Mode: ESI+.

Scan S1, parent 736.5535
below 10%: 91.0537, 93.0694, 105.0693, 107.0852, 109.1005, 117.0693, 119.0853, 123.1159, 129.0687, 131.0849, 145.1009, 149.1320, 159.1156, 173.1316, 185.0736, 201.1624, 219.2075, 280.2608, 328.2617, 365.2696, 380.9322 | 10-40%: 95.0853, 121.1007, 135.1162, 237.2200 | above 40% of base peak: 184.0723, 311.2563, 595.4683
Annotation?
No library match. No confident formula. Small ions: 145.1009 C11H13+, 135.1162 C10H15+, 131.0849 C10H11+, 121.1007 C9H13+, 119.0853 C9H11+, 117.0693 C9H9+, 109.1005 C8H13+, 107.0852 C8H11+, 105.0693 C8H9+, 95.0853 C7H11+, 93.0694 C7H9+, 91.0537 C7H7+. Elutes at 46.0 min.

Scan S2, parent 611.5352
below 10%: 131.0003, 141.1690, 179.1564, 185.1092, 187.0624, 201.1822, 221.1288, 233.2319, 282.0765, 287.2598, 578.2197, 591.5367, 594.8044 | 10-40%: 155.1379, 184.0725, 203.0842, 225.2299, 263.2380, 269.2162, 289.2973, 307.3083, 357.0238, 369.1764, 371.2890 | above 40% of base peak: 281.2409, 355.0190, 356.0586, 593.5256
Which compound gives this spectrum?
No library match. No confident formula. Precursor loses H2O to 593.5256. Elutes at 46.1 min.

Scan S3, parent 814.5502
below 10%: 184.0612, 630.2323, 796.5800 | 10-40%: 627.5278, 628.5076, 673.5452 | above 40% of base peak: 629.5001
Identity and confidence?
Ion formula probably C42H82NNaO10P+. Confidence 0.57. Elutes at 46.2 min.
Annotated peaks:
627.5278: C39H72NaO4+
628.5076: C34H71NNaO7+

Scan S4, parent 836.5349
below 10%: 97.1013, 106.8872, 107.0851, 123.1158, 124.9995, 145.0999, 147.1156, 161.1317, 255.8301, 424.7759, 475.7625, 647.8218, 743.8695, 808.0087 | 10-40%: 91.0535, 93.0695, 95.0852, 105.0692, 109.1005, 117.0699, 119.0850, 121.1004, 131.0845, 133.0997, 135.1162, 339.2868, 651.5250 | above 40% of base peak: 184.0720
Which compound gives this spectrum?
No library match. No confident formula. Small ions: 161.1317 C12H17+, 147.1156 C11H15+, 145.0999 C11H13+, 135.1162 C10H15+, 133.0997 C10H13+, 131.0845 C10H11+, 123.1158 C9H15+, 121.1004 C9H13+, 119.0850 C9H11+, 117.0699 C9H9+, 109.1005 C8H13+, 107.0851 C8H11+, 105.0692 C8H9+, 97.1013 C7H13+, 95.0852 C7H11+, 93.0695 C7H9+, 91.0535 C7H7+. Commonly read as 91.0535 (benzyl or tropylium), though other structures fit. Elutes at 46.1 min.

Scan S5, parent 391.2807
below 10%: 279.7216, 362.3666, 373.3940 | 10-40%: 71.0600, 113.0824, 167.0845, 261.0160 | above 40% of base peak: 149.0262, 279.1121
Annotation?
Ion formula probably C24H39O4+. Much of the strong signal is not assigned to this ion. Elutes at 45.9 min.

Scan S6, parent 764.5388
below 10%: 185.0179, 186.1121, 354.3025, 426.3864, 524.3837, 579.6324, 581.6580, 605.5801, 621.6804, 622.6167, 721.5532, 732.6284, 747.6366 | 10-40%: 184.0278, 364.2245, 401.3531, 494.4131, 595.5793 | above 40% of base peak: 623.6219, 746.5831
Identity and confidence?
Ion formula probably C40H79NO10P+. Much of the strong signal is not assigned to this ion. Elutes at 45.9 min.

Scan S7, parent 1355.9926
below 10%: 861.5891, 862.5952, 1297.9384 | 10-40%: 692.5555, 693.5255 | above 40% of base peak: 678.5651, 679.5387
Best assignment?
Ion formula probably C72H145N2O16P2+. Another ion of the same compound would help confirm this. Much of the strong signal is not assigned to this ion. Elutes at 45.1 min.

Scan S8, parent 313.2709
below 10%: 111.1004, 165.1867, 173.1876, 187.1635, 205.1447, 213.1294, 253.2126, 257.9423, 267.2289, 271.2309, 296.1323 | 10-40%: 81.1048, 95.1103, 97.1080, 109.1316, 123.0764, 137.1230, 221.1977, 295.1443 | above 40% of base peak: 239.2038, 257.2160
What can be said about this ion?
The ion is C19H37O3+. This scan alone may not settle the call. Much of the strong signal is not assigned to this ion. Elutes at 44.7 min.

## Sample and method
Sample origin: Mus musculus
Study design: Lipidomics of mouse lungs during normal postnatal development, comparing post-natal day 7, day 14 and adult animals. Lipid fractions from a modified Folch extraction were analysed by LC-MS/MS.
Sample metadata: material: lung; method: LC-MS/MS lipidomics, HSS T3 column, Velos Orbitrap, positive mode; strain: C57BL/6J
Project: Lipidomics reveals dramatic lipid compositional changes in the maturing postnatal lung
